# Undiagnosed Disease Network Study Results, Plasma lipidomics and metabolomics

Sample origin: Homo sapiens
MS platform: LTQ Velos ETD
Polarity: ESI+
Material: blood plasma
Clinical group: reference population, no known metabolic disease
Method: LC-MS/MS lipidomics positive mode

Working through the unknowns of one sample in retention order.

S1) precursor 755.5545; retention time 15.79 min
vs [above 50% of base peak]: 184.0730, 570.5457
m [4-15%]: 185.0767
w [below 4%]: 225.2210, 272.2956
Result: Candidate ion formulas, none certain: C45H75N2O7+ 0.18.

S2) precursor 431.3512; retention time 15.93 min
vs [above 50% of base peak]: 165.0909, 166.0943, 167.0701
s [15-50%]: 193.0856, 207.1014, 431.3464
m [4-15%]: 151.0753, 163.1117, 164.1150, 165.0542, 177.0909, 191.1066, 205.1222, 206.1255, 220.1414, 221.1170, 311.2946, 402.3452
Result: Ion formula C28H47O3+; adduct and structure open. This scan alone may not settle the call. Confidence 0.95.
Candidates for C28H46O3 [M+H]+, with the chance of each: CC(=CCC1=C(O)C(C)=C(C)C(=O)C1=O)CCCC(C)CCCC(C)CCCC(C)C (21%); CC1=C(C)C2=C(CCC(C)(CCCC(C)CCCC(C)CCCC(C)C)O2)C(=O)C1=O (15%); other (64%)

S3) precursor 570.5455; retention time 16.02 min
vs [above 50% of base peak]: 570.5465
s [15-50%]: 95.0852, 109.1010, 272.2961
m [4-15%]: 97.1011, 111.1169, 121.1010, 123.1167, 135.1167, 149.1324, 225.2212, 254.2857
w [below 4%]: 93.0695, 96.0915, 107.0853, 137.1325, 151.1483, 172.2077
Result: Small ions: 135.1167 C10H15+, 109.1010 C8H13+, 95.0852 C7H11+.

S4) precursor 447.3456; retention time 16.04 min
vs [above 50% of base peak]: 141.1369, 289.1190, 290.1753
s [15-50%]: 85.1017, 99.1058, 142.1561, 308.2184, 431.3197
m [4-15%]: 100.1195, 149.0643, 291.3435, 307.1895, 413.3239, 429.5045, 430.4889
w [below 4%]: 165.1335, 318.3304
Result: Assigned ions: 307.1895 C18H27O4+, 85.1017 C6H13+. Best ion formula, uncertain: C28H47O4+. Some main peaks are unassigned, so the spectrum may be mixed.

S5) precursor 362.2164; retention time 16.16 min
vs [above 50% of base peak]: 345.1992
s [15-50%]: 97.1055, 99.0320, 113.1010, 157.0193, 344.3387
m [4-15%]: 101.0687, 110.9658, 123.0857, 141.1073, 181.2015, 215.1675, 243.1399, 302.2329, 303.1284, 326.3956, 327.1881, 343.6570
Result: Ion formula C17H32NO7+; adduct and structure open. This scan alone may not settle the call.

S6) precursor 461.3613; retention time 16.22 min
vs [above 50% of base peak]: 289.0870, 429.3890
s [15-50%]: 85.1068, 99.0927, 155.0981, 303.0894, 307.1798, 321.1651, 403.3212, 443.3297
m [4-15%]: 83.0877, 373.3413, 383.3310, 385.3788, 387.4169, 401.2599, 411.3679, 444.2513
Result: Best ion formula, uncertain: C29H49O4+. This scan alone may not settle the call. Some main peaks are unassigned, so the spectrum may be mixed.

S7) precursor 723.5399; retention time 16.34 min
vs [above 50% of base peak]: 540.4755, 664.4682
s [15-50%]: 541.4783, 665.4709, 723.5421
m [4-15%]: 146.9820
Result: Precursor loses C3H9N to 664.4682. Fragment formulas: 664.4682 C36H68NNaO6P+, 146.9820 C2H5NaO4P+. A weak lead: SM 34:2;O2, C39H77N2O6P, [M+Na]+. Confidence 0.53.

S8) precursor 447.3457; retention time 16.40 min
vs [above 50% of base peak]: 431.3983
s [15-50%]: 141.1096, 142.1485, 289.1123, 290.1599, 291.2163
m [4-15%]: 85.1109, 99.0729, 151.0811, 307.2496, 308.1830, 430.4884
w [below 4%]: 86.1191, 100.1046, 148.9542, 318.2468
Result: Best ion formula, uncertain: C28H47O4+. This scan alone may not settle the call. Some main peaks are unassigned, so the spectrum may be mixed.

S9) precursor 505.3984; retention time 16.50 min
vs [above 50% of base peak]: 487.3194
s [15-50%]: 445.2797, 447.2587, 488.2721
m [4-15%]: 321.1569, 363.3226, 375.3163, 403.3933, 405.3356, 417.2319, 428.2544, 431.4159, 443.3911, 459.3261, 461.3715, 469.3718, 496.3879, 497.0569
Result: Best ion formula, uncertain: C30H53N2O4+. This scan alone may not settle the call.

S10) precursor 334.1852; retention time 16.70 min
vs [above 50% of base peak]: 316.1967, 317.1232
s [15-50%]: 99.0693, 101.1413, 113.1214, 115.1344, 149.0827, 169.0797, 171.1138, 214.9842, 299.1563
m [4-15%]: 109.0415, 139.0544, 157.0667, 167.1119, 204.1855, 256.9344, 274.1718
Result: No confident match or formula.

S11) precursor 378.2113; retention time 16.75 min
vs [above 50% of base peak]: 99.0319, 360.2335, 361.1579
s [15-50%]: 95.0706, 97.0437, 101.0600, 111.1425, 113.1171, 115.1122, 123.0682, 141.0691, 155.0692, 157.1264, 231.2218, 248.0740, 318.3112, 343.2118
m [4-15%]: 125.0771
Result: Small ions: 141.0691 C11H9+, 115.1122 C7H15O+, 101.0600 C5H9O2+.

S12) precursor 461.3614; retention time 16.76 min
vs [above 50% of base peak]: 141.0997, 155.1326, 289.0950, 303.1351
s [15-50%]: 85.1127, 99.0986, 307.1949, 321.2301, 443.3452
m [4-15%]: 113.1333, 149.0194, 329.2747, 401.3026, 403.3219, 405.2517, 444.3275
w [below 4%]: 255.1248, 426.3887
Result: Ion formula C29H49O4+; adduct and structure open. This scan alone may not settle the call. Some main peaks are unassigned, so the spectrum may be mixed.

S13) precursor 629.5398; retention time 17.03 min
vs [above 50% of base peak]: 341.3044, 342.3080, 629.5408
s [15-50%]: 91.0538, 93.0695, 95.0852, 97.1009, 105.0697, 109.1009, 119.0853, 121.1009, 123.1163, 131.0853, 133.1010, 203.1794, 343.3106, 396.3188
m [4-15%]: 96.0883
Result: Best ion formula, uncertain: C41H71O4+. What was isolated is the M+2 isotope of that ion. Confidence 0.81.

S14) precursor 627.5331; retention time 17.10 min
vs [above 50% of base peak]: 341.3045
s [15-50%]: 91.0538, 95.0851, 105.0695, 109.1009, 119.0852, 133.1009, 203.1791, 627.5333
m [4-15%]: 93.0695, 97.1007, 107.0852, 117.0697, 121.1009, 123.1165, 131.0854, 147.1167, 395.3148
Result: Fragment formulas: 341.3045 C21H41O3+, 119.0852 C9H11+, 95.0851 C7H11+. Best ion formula, uncertain: C41H71O4+.

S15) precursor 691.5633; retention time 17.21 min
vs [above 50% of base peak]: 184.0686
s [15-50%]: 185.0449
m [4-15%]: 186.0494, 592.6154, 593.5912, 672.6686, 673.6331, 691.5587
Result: Reads as inorganic or metal-containing ion. This scan alone may not settle the call. Confidence 0.66.

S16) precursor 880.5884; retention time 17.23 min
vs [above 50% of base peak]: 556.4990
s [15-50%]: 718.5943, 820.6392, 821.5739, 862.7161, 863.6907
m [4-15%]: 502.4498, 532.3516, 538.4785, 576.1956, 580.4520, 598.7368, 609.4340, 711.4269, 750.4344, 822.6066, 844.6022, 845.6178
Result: Best ion formula, uncertain: C45H87NO13P+. This scan alone may not settle the call. Confidence 0.69.

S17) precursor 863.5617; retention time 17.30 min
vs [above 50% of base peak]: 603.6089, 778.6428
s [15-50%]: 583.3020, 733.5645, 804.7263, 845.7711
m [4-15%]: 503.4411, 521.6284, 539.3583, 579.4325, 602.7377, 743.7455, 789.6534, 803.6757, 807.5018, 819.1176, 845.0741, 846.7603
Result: Best ion formula, uncertain: C45H84O13P+. This scan alone may not settle the call. Some main peaks are unassigned, so the spectrum may be mixed.

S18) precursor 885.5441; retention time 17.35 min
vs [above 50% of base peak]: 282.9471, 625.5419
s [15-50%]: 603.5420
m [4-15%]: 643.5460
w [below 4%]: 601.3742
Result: Ion C45H83NaO13P+, likely [M+Na]+ of C45H83O13P; structure open. Likely class: Glycerophospholipids. This scan alone may not settle the call. Confidence 0.81.

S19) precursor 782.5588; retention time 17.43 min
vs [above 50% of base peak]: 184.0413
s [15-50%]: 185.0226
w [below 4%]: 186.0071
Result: Best ion formula, uncertain: C44H79NO8P+. What was isolated is the M+2 isotope of that ion.

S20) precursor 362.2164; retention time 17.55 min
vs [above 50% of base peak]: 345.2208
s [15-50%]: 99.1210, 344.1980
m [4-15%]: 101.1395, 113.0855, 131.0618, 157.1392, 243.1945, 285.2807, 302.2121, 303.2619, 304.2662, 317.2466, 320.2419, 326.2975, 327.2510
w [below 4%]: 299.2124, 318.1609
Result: Ion formula C17H32NO7+; adduct and structure open. This scan alone may not settle the call.

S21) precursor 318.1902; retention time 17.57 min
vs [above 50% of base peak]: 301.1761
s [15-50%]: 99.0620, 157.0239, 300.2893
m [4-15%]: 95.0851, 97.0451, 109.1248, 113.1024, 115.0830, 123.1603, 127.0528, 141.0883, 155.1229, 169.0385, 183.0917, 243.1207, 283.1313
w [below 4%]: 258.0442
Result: Ion formula C15H28NO6+; adduct and structure open. This scan alone may not settle the call. Some main peaks are unassigned, so the spectrum may be mixed.

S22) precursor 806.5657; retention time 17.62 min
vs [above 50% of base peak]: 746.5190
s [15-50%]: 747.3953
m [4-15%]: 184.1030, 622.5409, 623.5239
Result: Best ion formula, uncertain: C46H81NO8P+. This scan alone may not settle the call.

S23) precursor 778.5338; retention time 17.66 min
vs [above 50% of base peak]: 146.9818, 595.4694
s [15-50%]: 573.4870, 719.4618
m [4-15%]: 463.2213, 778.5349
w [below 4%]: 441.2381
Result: Precursor loses C3H9N to 719.4618. Fragment formulas: 573.4870 C37H65O4+, 146.9818 C2H5NaO4P+. Best ion formula, uncertain: C42H78NNaO8P+. Likely class: Glycerophospholipids. Confidence 0.51.

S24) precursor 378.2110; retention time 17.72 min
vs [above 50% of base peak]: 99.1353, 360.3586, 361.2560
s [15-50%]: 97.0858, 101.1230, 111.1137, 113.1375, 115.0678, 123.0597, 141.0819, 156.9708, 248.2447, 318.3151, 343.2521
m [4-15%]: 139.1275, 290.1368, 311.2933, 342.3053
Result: Best ion formula, uncertain: C17H32NO8+. This scan alone may not settle the call.

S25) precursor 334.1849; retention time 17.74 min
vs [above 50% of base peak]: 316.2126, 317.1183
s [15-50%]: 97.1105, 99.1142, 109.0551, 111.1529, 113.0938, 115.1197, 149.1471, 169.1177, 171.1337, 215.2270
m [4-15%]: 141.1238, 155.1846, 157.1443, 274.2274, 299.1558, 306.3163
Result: Small ions: 157.1443 C7H17N4+.
